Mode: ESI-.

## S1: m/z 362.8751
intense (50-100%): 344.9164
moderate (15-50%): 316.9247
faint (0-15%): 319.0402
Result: Reads as inorganic or metal-containing ion. (p = 0.65). Retention 6.2 min. Collision energy 35.

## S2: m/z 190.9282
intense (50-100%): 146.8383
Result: Reads as inorganic or metal-containing ion. (p = 0.65). Retention 6.3 min. Collision energy 35.

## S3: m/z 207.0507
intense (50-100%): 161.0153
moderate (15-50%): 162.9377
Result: Ion formula C7H11O7-; adduct and structure open. This scan alone may not settle the call. Some main peaks are unassigned, so the spectrum may be mixed. Retention 6.4 min. Collision energy 35.

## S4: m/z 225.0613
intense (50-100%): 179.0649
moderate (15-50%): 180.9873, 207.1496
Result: Ion formula C7H13O8-; adduct and structure open. This scan alone may not settle the call. Some main peaks are unassigned, so the spectrum may be mixed. The spectrum may be mixed. Retention 6.5 min. Collision energy 35.

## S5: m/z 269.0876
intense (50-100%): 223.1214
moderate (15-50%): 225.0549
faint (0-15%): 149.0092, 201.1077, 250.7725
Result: Best ion formula, uncertain: C9H17O9-. This ion alone may not settle the call. Some main peaks are unassigned, so the spectrum may be mixed. Retention 6.5 min. Collision energy 35.

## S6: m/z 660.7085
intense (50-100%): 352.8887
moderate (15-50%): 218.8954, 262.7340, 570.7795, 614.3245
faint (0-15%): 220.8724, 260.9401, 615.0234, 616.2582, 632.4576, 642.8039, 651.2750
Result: Reads as inorganic or metal-containing ion. (p = 0.65). Retention 6.7 min. Collision energy 35.

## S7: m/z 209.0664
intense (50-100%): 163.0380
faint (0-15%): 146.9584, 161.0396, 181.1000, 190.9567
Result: Best ion formula, uncertain: C7H13O7-. This ion alone may not settle the call. Some main peaks are unassigned, so the spectrum may be mixed. Retention 6.8 min. Collision energy 35.

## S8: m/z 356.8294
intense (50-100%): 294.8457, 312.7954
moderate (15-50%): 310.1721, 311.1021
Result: Reads as inorganic or metal-containing ion. (p = 0.65). Retention 6.8 min. Collision energy 35.

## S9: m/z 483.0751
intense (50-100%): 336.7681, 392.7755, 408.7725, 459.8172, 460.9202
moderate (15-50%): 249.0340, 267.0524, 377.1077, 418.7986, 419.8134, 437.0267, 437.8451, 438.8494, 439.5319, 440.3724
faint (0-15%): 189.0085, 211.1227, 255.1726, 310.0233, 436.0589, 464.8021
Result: Reads as inorganic or metal-containing ion. (p = 0.65) The spectrum may be mixed. Retention 6.9 min. Collision energy 35.

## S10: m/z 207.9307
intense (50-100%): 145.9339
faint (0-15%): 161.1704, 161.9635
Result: Reads as inorganic or metal-containing ion. (p = 0.65). Retention 7.0 min. Collision energy 35.

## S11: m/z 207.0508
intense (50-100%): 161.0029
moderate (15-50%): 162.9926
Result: Best ion formula, uncertain: C7H11O7-. This scan alone may not settle the call. Some main peaks are unassigned, so the spectrum may be mixed. The spectrum may be mixed. Retention 7.0 min. Collision energy 35.

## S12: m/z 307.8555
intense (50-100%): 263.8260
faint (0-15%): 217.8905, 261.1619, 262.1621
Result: Reads as inorganic or metal-containing ion. This scan alone may not settle the call. (p = 0.78). Retention 7.0 min. Collision energy 35.

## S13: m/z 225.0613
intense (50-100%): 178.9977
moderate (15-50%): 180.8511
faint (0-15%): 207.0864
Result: Best ion formula, uncertain: C7H13O8-. Some main peaks are unassigned, so the spectrum may be mixed. The spectrum may be mixed. Retention 7.1 min. Collision energy 35.

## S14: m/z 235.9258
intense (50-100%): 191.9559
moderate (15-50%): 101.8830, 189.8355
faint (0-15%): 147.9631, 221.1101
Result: Reads as inorganic or metal-containing ion. (p = 0.65). Retention 7.1 min. Collision energy 35.

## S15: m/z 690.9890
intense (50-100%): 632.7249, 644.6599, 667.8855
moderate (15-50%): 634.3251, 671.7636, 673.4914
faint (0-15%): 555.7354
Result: Reads as inorganic or metal-containing ion. (p = 0.65). Retention 7.1 min. Collision energy 35.

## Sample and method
Listed for the study as a whole: Petroselinum crispum, blank sample
Instrument: LTQ-FT (Thermo Fisher Scientific)
Sample metadata: cultivar: Paramount; organism: Petroselinum crispum; tissue: shoot; treatment: cultivation shelf grown
Dataset: LC-MS analysis of parsley
